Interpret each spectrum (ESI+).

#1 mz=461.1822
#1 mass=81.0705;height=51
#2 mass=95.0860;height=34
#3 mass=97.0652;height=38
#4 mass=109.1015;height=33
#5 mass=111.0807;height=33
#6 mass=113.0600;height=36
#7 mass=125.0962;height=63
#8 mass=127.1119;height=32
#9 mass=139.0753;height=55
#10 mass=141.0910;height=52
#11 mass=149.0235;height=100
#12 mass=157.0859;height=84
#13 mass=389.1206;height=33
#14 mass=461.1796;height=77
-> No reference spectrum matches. Candidate ion formulas, none certain: C24H29O9+ (score 0.28, explains 91%). By mass alone: 157.0859 C8H13O3+, 141.0910 C8H13O2+, 127.1119 C8H15O+, 113.0600 C6H9O2+, 111.0807 C7H11O+, 109.1015 C8H13+, 97.0652 C6H9O+, 95.0860 C7H11+, 81.0705 C6H9+. Eluted at 3.9 min.

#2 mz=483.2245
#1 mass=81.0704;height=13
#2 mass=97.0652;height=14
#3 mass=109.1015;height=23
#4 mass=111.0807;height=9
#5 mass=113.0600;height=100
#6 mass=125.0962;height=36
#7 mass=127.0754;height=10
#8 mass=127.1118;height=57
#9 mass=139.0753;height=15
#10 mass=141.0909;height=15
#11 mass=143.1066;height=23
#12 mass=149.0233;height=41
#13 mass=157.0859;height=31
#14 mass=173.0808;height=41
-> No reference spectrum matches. Candidate ion formulas, none certain: C24H35O10+ (score 0.23, explains 97%). By mass alone: 157.0859 C8H13O3+, 143.1066 C8H15O2+, 141.0909 C8H13O2+, 127.1118 C8H15O+, 127.0754 C7H11O2+, 113.0600 C6H9O2+, 111.0807 C7H11O+, 109.1015 C8H13+, 97.0652 C6H9O+, 81.0704 C6H9+. Eluted at 3.9 min.

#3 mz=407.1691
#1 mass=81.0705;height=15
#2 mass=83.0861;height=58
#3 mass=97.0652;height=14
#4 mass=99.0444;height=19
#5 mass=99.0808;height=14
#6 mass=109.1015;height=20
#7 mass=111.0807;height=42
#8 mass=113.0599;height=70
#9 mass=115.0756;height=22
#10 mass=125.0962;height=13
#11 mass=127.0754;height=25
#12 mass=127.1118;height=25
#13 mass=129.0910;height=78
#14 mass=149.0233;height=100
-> Tentative composition C21H27O8+. This spectrum alone may not be enough to confirm it. Eluted at 3.9 min.
Peak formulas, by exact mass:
81.0705 = C6H9+
83.0861 = C6H11+
97.0652 = C6H9O+
99.0444 = C5H7O2+
99.0808 = C6H11O+
109.1015 = C8H13+
111.0807 = C7H11O+
113.0599 = C6H9O2+
115.0756 = C6H11O2+
127.0754 = C7H11O2+
127.1118 = C8H15O+
129.0910 = C7H13O2+

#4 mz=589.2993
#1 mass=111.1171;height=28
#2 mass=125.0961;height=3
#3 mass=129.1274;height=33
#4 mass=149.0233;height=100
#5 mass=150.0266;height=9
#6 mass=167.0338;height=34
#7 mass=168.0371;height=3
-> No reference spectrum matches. No formula scored well. By mass alone: 129.1274 C8H17O+, 111.1171 C8H15+. Eluted at 3.9 min.

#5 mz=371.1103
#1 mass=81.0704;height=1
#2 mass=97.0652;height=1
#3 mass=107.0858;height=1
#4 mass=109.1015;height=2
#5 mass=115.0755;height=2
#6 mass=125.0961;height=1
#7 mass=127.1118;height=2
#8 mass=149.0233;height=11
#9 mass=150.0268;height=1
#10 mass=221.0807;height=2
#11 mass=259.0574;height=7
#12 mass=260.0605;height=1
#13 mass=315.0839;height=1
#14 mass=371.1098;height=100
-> Tentative composition C18H20NaO7+. Eluted at 3.9 min.
Peak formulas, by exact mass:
81.0704 = C6H9+
97.0652 = C6H9O+
107.0858 = C8H11+
109.1015 = C8H13+
115.0755 = C6H11O2+
127.1118 = C8H15O+
221.0807 = C12H13O4+
259.0574 = C12H12NaO5+
315.0839 = C15H16NaO6+ loss of C3H4O
371.1098 = precursor

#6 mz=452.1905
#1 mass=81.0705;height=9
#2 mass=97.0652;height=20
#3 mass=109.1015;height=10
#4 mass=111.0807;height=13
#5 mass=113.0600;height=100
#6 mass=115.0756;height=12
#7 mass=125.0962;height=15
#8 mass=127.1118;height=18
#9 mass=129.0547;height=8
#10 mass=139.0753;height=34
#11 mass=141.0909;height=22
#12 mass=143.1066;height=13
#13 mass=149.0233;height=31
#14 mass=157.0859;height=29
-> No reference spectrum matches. Candidate ion formulas, none certain: C22H30NO9+ (score 0.67, explains 97%). If right, neutral C22H26O9, [M+NH4]+. If C22H30NO9+: main product ions: 157.0859 C8H13O3+, 143.1066 C8H15O2+, 141.0909 C8H13O2+, 139.0753 C8H11O2+, 129.0547 C6H9O3+, 127.1118 C8H15O+, 115.0756 C6H11O2+, 113.0600 C6H9O2+, 111.0807 C7H11O+, 109.1015 C8H13+, 97.0652 C6H9O+, 81.0705 C6H9+. Eluted at 3.9 min.

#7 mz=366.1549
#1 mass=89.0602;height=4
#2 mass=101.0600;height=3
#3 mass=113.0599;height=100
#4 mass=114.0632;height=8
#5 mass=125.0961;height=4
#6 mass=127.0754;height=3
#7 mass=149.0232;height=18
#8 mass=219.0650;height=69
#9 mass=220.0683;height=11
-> Tentative composition C18H24NO7+. Eluted at 3.9 min.
Peak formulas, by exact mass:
89.0602 = C4H9O2+
113.0599 = C6H9O2+
219.0650 = C12H11O4+

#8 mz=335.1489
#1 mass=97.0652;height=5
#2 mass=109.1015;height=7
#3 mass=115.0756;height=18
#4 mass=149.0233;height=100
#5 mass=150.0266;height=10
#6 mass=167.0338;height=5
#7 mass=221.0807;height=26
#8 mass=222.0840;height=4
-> Tentative composition C18H23O6+. This spectrum alone may not be enough to confirm it. Eluted at 3.9 min.
Peak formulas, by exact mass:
97.0652 = C6H9O+
109.1015 = C8H13+
115.0756 = C6H11O2+
167.0338 = C8H7O4+
221.0807 = C12H13O4+

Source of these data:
Organism listed for the study: Bike
Mass spectrometer: Q Exactive
Study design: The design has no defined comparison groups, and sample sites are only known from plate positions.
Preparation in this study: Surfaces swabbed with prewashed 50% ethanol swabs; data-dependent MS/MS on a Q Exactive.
Run details: extract: 50% ethanol swab; material: swab of bike, helmet or lock surface; setting: bike and helmet surfaces
Data set: Wide MS Course Human Habitat Group 1
